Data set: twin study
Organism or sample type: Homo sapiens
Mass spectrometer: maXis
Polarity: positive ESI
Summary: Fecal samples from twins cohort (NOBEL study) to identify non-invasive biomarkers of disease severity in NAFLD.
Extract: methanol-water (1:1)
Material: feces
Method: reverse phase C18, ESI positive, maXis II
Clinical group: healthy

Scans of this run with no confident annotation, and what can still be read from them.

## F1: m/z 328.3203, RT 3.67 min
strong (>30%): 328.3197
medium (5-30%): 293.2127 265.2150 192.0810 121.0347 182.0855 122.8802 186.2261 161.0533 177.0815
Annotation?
Ion formula probably C20H42NO2+.

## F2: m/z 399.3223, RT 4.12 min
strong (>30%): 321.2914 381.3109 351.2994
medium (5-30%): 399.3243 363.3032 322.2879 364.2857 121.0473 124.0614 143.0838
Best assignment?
Ion formula probably C22H43N2O4+.
Ranked candidates for C22H42N2O4 [M+H]+: 2-acetamido-N-(1,3-dihydroxyoctadec-4-en-2-yl)acetamide, CCCCCCCCCCCCCC=CC(O)C(CO)NC(=O)CNC(C)=O (22%); not listed (78%)
Assigned peaks: 399.3243 = C22H43N2O4+ (precursor); 381.3109 = C22H41N2O3+ loss of H2O; 364.2857 = C22H38NO3+ loss of H2O + NH3; 351.2994 = C21H39N2O2+ loss of CH4O2; 321.2914 = C20H37N2O+ loss of C2H6O3; 124.0614 = C3H10NO4+

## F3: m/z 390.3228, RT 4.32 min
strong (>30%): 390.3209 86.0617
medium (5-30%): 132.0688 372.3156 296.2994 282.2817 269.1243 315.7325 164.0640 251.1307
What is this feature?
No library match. No formula scored well.
